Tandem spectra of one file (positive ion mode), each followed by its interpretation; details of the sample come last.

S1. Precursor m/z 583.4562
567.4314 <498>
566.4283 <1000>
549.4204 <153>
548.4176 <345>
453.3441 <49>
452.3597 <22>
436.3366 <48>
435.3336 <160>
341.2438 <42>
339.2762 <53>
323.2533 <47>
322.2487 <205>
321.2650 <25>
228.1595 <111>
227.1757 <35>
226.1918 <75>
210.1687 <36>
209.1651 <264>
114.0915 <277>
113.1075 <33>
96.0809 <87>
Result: By mass alone: 96.0809 C6H10N+. RT = 4.9 min

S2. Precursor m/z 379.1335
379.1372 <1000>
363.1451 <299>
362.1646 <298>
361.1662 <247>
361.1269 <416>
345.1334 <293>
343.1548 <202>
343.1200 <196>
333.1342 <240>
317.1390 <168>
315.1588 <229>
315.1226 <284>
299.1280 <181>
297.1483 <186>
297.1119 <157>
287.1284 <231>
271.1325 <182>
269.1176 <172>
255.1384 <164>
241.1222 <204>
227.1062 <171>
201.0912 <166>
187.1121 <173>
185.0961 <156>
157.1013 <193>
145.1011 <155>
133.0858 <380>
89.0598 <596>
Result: By mass alone: 157.1013 C12H13+, 145.1011 C11H13+, 89.0598 C4H9O2+. RT = 4.9 min

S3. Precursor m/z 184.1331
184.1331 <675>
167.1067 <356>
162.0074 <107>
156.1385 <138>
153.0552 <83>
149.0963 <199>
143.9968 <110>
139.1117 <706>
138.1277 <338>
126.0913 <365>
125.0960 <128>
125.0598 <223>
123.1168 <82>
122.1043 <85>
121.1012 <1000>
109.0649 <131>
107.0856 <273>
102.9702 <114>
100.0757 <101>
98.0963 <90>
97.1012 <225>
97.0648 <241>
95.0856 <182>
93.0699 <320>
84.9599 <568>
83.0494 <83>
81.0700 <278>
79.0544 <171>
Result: By mass alone: 138.1277 C9H16N+, 123.1168 C9H15+, 121.1012 C9H13+, 107.0856 C8H11+, 98.0963 C6H12N+, 97.1012 C7H13+, 95.0856 C7H11+, 93.0699 C7H9+, 81.0700 C6H9+, 79.0544 C6H7+. RT = 5.0 min

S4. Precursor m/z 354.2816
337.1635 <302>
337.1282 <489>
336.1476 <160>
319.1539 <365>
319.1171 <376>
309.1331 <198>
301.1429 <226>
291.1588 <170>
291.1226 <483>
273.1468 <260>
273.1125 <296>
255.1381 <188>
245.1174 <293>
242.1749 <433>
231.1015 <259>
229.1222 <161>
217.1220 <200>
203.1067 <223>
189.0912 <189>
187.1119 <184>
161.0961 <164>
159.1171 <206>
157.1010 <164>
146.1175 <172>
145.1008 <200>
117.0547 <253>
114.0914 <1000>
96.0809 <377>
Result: By mass alone: 159.1171 C12H15+, 145.1008 C11H13+, 117.0547 C5H9O3+, 96.0809 C6H10N+. RT = 5.0 min

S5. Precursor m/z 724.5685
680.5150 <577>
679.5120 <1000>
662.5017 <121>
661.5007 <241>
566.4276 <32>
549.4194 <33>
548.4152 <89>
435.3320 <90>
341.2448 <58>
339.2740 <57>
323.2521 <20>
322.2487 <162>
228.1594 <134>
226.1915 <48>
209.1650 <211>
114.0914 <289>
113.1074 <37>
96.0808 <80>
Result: By mass alone: 96.0808 C6H10N+. RT = 5.2 min

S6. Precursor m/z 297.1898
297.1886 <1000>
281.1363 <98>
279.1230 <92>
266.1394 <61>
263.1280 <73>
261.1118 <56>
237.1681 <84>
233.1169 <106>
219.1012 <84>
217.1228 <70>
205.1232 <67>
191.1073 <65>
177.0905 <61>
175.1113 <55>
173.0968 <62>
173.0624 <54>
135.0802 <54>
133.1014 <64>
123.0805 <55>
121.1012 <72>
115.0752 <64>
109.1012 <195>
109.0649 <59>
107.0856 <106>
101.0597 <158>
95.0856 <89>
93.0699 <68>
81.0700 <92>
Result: By mass alone: 133.1014 C10H13+, 121.1012 C9H13+, 109.1012 C8H13+, 107.0856 C8H11+, 95.0856 C7H11+, 93.0699 C7H9+, 81.0700 C6H9+. RT = 5.3 min

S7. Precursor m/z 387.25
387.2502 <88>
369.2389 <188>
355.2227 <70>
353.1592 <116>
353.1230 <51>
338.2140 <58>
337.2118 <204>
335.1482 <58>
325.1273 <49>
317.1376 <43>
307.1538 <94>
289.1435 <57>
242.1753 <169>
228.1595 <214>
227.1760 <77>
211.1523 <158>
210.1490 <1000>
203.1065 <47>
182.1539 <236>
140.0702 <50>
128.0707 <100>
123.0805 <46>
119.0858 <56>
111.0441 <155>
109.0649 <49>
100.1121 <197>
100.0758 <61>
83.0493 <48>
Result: By mass alone: 119.0858 C9H11+, 100.1121 C6H14N+. RT = 5.4 min

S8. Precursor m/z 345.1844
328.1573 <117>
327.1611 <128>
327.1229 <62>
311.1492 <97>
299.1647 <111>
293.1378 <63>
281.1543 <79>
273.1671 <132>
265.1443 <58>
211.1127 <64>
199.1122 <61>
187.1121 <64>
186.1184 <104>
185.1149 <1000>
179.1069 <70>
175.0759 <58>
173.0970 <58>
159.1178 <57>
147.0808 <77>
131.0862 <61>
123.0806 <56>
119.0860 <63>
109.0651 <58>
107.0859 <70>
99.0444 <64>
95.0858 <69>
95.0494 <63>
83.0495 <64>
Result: By mass alone: 159.1178 C12H15+, 131.0862 C10H11+, 119.0860 C9H11+, 109.0651 C7H9O+, 107.0859 C8H11+, 99.0444 C5H7O2+, 95.0858 C7H11+, 83.0495 C5H7O+. RT = 5.5 min

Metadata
Source given for the study: environmental samples
Mass spectrometer: Q Exactive
Preparation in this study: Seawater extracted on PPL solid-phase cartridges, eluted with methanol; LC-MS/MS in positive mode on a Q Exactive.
Material: seawater dissolved organic matter
Method: positive mode
Extract: PPL solid-phase extraction
Study: Marine DOM Hawaii K-Bay Survey
Keywords: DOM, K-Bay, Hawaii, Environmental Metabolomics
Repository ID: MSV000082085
